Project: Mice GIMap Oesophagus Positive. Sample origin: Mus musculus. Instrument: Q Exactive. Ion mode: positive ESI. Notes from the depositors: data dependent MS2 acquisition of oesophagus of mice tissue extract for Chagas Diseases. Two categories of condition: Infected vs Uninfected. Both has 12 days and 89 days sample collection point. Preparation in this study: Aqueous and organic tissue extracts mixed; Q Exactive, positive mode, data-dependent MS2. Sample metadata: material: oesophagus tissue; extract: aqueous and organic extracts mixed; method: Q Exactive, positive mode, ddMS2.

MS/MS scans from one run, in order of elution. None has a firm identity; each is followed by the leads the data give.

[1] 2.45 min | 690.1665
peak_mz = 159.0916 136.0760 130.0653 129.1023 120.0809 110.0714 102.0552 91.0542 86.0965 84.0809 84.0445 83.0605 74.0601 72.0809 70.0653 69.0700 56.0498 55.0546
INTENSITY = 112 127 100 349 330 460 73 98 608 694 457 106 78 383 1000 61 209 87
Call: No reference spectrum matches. Formula: undetermined. By mass alone: 159.0916 C10H11N2+, 136.0760 C8H10NO+, 130.0653 C9H8N+, 129.1023 C6H13N2O+, 120.0809 C8H10N+, 110.0714 C5H8N3+, 102.0552 C4H8NO2+, 91.0542 C7H7+, 86.0965 C5H12N+, 84.0809 C5H10N+, 84.0445 C4H6NO+, 83.0605 C4H7N2+, 74.0601 C3H8NO+, 72.0809 C4H10N+, 70.0653 C4H8N+, 69.0700 C5H9+, 56.0498 C3H6N+, 55.0546 C4H7+. Often a marker: 120.0809 (phenylalanine immonium), 110.0714 (histidine immonium), 86.0965 (leucine or isoleucine immonium); isomers are possible.

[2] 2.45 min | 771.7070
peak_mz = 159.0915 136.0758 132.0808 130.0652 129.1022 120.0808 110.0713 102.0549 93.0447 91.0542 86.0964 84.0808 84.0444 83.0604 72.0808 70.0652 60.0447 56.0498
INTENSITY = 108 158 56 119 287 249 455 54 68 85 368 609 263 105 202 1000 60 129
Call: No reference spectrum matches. Formula: undetermined. By mass alone: 159.0915 C10H11N2+, 136.0758 C8H10NO+, 132.0808 C9H10N+, 130.0652 C9H8N+, 129.1022 C6H13N2O+, 120.0808 C8H10N+, 110.0713 C5H8N3+, 102.0549 C4H8NO2+, 93.0447 C5H5N2+, 91.0542 C7H7+, 86.0964 C5H12N+, 84.0808 C5H10N+, 84.0444 C4H6NO+, 83.0604 C4H7N2+, 72.0808 C4H10N+, 70.0652 C4H8N+, 60.0447 C2H6NO+, 56.0498 C3H6N+. Often a marker: 136.0758 (tyrosine immonium), 120.0808 (phenylalanine immonium), 110.0713 (histidine immonium); isomers are possible.

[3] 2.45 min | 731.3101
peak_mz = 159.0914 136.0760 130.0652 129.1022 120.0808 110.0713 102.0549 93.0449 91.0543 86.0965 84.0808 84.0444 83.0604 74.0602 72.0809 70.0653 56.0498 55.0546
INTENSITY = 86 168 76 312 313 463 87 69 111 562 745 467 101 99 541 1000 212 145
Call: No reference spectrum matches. Formula candidates: C39H47N4O8S+ (100% of fragment height). By mass alone: 159.0914 C10H11N2+, 136.0760 C8H10NO+, 130.0652 C9H8N+, 129.1022 C6H13N2O+, 120.0808 C8H10N+, 110.0713 C5H8N3+, 102.0549 C4H8NO2+, 93.0449 C5H5N2+, 91.0543 C7H7+, 86.0965 C5H12N+, 84.0808 C5H10N+, 84.0444 C4H6NO+, 83.0604 C4H7N2+, 74.0602 C3H8NO+, 72.0809 C4H10N+, 70.0653 C4H8N+, 56.0498 C3H6N+, 55.0546 C4H7+. Often a marker: 136.0760 (tyrosine immonium), 120.0808 (phenylalanine immonium), 110.0713 (histidine immonium); isomers are possible.

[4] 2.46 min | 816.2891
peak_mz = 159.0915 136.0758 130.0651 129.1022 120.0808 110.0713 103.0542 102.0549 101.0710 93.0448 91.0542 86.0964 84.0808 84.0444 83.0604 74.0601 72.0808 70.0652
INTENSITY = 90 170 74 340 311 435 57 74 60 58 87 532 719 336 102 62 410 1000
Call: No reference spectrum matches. Formula: undetermined. By mass alone: 159.0915 C10H11N2+, 136.0758 C8H10NO+, 130.0651 C9H8N+, 129.1022 C6H13N2O+, 120.0808 C8H10N+, 110.0713 C5H8N3+, 103.0542 C8H7+, 102.0549 C4H8NO2+, 101.0710 C4H9N2O+, 93.0448 C5H5N2+, 91.0542 C7H7+, 86.0964 C5H12N+, 84.0808 C5H10N+, 84.0444 C4H6NO+, 83.0604 C4H7N2+, 74.0601 C3H8NO+, 72.0808 C4H10N+, 70.0652 C4H8N+. Often a marker: 136.0758 (tyrosine immonium), 120.0808 (phenylalanine immonium), 110.0713 (histidine immonium); isomers are possible.

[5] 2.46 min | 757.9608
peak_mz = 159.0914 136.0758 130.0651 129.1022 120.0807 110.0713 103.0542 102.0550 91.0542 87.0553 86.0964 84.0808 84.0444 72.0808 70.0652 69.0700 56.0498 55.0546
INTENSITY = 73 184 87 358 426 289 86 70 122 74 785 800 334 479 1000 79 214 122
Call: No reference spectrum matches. Formula: undetermined. By mass alone: 159.0914 C10H11N2+, 136.0758 C8H10NO+, 130.0651 C9H8N+, 129.1022 C6H13N2O+, 120.0807 C8H10N+, 110.0713 C5H8N3+, 103.0542 C8H7+, 102.0550 C4H8NO2+, 91.0542 C7H7+, 87.0553 C3H7N2O+, 86.0964 C5H12N+, 84.0808 C5H10N+, 84.0444 C4H6NO+, 72.0808 C4H10N+, 70.0652 C4H8N+, 69.0700 C5H9+, 56.0498 C3H6N+, 55.0546 C4H7+. Often a marker: 136.0758 (tyrosine immonium), 120.0807 (phenylalanine immonium), 110.0713 (histidine immonium); isomers are possible.

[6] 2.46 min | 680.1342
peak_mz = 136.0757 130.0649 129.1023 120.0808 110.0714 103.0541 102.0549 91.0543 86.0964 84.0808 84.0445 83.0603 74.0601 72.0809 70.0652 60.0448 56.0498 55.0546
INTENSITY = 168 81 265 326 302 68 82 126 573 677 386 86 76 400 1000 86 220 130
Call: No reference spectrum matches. Formula: undetermined. By mass alone: 136.0757 C8H10NO+, 130.0649 C9H8N+, 129.1023 C6H13N2O+, 120.0808 C8H10N+, 110.0714 C5H8N3+, 103.0541 C8H7+, 102.0549 C4H8NO2+, 91.0543 C7H7+, 86.0964 C5H12N+, 84.0808 C5H10N+, 84.0445 C4H6NO+, 83.0603 C4H7N2+, 74.0601 C3H8NO+, 72.0809 C4H10N+, 70.0652 C4H8N+, 60.0448 C2H6NO+, 56.0498 C3H6N+, 55.0546 C4H7+. Often a marker: 136.0757 (tyrosine immonium), 120.0808 (phenylalanine immonium), 110.0714 (histidine immonium); isomers are possible.

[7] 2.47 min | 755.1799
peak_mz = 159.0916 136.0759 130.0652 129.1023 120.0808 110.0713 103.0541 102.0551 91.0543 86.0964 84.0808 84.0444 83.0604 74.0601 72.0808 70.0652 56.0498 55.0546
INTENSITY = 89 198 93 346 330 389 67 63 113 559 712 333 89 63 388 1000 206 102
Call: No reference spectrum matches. Formula: undetermined. By mass alone: 159.0916 C10H11N2+, 136.0759 C8H10NO+, 130.0652 C9H8N+, 129.1023 C6H13N2O+, 120.0808 C8H10N+, 110.0713 C5H8N3+, 103.0541 C8H7+, 102.0551 C4H8NO2+, 91.0543 C7H7+, 86.0964 C5H12N+, 84.0808 C5H10N+, 84.0444 C4H6NO+, 83.0604 C4H7N2+, 74.0601 C3H8NO+, 72.0808 C4H10N+, 70.0652 C4H8N+, 56.0498 C3H6N+, 55.0546 C4H7+. Often a marker: 136.0759 (tyrosine immonium), 120.0808 (phenylalanine immonium), 110.0713 (histidine immonium); isomers are possible.

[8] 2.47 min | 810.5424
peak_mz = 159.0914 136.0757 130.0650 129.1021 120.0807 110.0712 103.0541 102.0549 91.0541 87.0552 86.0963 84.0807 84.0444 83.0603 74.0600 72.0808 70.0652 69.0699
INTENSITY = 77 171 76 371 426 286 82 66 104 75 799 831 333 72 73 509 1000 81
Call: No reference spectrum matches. Formula: undetermined. By mass alone: 159.0914 C10H11N2+, 136.0757 C8H10NO+, 130.0650 C9H8N+, 129.1021 C6H13N2O+, 120.0807 C8H10N+, 110.0712 C5H8N3+, 103.0541 C8H7+, 102.0549 C4H8NO2+, 91.0541 C7H7+, 87.0552 C3H7N2O+, 86.0963 C5H12N+, 84.0807 C5H10N+, 84.0444 C4H6NO+, 83.0603 C4H7N2+, 74.0600 C3H8NO+, 72.0808 C4H10N+, 70.0652 C4H8N+, 69.0699 C5H9+. Often a marker: 136.0757 (tyrosine immonium), 120.0807 (phenylalanine immonium), 110.0712 (histidine immonium); isomers are possible.

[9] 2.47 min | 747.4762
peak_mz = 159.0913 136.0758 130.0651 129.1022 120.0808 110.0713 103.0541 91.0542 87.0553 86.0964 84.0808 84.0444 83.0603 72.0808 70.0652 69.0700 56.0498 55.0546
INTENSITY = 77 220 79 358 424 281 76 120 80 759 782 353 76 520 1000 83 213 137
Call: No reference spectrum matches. Formula: undetermined. By mass alone: 159.0913 C10H11N2+, 136.0758 C8H10NO+, 130.0651 C9H8N+, 129.1022 C6H13N2O+, 120.0808 C8H10N+, 110.0713 C5H8N3+, 103.0541 C8H7+, 91.0542 C7H7+, 87.0553 C3H7N2O+, 86.0964 C5H12N+, 84.0808 C5H10N+, 84.0444 C4H6NO+, 83.0603 C4H7N2+, 72.0808 C4H10N+, 70.0652 C4H8N+, 69.0700 C5H9+, 56.0498 C3H6N+, 55.0546 C4H7+. Often a marker: 136.0758 (tyrosine immonium), 120.0808 (phenylalanine immonium), 110.0713 (histidine immonium); isomers are possible.

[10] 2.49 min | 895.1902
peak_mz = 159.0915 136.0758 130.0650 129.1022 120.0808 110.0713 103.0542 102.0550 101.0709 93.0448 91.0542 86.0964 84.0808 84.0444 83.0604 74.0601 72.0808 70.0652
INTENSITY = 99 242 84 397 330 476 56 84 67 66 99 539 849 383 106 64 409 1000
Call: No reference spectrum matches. Formula: undetermined. By mass alone: 159.0915 C10H11N2+, 136.0758 C8H10NO+, 130.0650 C9H8N+, 129.1022 C6H13N2O+, 120.0808 C8H10N+, 110.0713 C5H8N3+, 103.0542 C8H7+, 102.0550 C4H8NO2+, 101.0709 C4H9N2O+, 93.0448 C5H5N2+, 91.0542 C7H7+, 86.0964 C5H12N+, 84.0808 C5H10N+, 84.0444 C4H6NO+, 83.0604 C4H7N2+, 74.0601 C3H8NO+, 72.0808 C4H10N+, 70.0652 C4H8N+. Often a marker: 136.0758 (tyrosine immonium), 120.0808 (phenylalanine immonium), 110.0713 (histidine immonium); isomers are possible.

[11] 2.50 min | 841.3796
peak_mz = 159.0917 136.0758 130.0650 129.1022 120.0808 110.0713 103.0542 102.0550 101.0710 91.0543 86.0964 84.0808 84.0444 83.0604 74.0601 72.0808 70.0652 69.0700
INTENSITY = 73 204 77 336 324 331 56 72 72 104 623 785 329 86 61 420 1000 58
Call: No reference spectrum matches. Formula: undetermined. By mass alone: 159.0917 C10H11N2+, 136.0758 C8H10NO+, 130.0650 C9H8N+, 129.1022 C6H13N2O+, 120.0808 C8H10N+, 110.0713 C5H8N3+, 103.0542 C8H7+, 102.0550 C4H8NO2+, 101.0710 C4H9N2O+, 91.0543 C7H7+, 86.0964 C5H12N+, 84.0808 C5H10N+, 84.0444 C4H6NO+, 83.0604 C4H7N2+, 74.0601 C3H8NO+, 72.0808 C4H10N+, 70.0652 C4H8N+, 69.0700 C5H9+. Often a marker: 136.0758 (tyrosine immonium), 120.0808 (phenylalanine immonium), 110.0713 (histidine immonium); isomers are possible.

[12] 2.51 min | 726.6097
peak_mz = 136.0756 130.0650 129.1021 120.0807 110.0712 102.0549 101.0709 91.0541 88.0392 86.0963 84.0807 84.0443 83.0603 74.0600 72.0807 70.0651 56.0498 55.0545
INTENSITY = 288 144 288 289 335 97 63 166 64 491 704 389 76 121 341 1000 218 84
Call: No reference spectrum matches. Formula: undetermined. By mass alone: 136.0756 C8H10NO+, 130.0650 C9H8N+, 129.1021 C6H13N2O+, 120.0807 C8H10N+, 110.0712 C5H8N3+, 102.0549 C4H8NO2+, 101.0709 C4H9N2O+, 91.0541 C7H7+, 88.0392 C3H6NO2+, 86.0963 C5H12N+, 84.0807 C5H10N+, 84.0443 C4H6NO+, 83.0603 C4H7N2+, 74.0600 C3H8NO+, 72.0807 C4H10N+, 70.0651 C4H8N+, 56.0498 C3H6N+, 55.0545 C4H7+. Often a marker: 136.0756 (tyrosine immonium), 120.0807 (phenylalanine immonium), 110.0712 (histidine immonium); isomers are possible.

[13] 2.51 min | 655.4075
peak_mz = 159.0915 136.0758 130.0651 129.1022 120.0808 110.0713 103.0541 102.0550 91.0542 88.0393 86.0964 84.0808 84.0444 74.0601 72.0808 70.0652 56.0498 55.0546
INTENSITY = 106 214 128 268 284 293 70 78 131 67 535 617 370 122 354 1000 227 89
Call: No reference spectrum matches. Formula: undetermined. By mass alone: 159.0915 C10H11N2+, 136.0758 C8H10NO+, 130.0651 C9H8N+, 129.1022 C6H13N2O+, 120.0808 C8H10N+, 110.0713 C5H8N3+, 103.0541 C8H7+, 102.0550 C4H8NO2+, 91.0542 C7H7+, 88.0393 C3H6NO2+, 86.0964 C5H12N+, 84.0808 C5H10N+, 84.0444 C4H6NO+, 74.0601 C3H8NO+, 72.0808 C4H10N+, 70.0652 C4H8N+, 56.0498 C3H6N+, 55.0546 C4H7+. Often a marker: 136.0758 (tyrosine immonium), 120.0808 (phenylalanine immonium), 110.0713 (histidine immonium); isomers are possible.

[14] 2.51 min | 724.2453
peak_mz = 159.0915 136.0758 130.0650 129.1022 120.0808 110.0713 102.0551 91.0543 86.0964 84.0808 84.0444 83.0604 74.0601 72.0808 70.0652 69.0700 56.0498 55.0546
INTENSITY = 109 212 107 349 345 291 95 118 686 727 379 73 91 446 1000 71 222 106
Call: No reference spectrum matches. Formula candidates: C34H38N5O13+ (100% of fragment height). By mass alone: 159.0915 C10H11N2+, 136.0758 C8H10NO+, 130.0650 C9H8N+, 129.1022 C6H13N2O+, 120.0808 C8H10N+, 110.0713 C5H8N3+, 102.0551 C4H8NO2+, 91.0543 C7H7+, 86.0964 C5H12N+, 84.0808 C5H10N+, 84.0444 C4H6NO+, 83.0604 C4H7N2+, 74.0601 C3H8NO+, 72.0808 C4H10N+, 70.0652 C4H8N+, 69.0700 C5H9+, 56.0498 C3H6N+, 55.0546 C4H7+. Often a marker: 136.0758 (tyrosine immonium), 120.0808 (phenylalanine immonium), 110.0713 (histidine immonium); isomers are possible.

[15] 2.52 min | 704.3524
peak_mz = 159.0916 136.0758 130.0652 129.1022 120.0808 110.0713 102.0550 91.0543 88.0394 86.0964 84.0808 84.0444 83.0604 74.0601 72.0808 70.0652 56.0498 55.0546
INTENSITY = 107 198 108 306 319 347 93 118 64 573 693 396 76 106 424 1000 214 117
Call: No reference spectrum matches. Formula: undetermined. By mass alone: 159.0916 C10H11N2+, 136.0758 C8H10NO+, 130.0652 C9H8N+, 129.1022 C6H13N2O+, 120.0808 C8H10N+, 110.0713 C5H8N3+, 102.0550 C4H8NO2+, 91.0543 C7H7+, 88.0394 C3H6NO2+, 86.0964 C5H12N+, 84.0808 C5H10N+, 84.0444 C4H6NO+, 83.0604 C4H7N2+, 74.0601 C3H8NO+, 72.0808 C4H10N+, 70.0652 C4H8N+, 56.0498 C3H6N+, 55.0546 C4H7+. Often a marker: 136.0758 (tyrosine immonium), 120.0808 (phenylalanine immonium), 110.0713 (histidine immonium); isomers are possible.
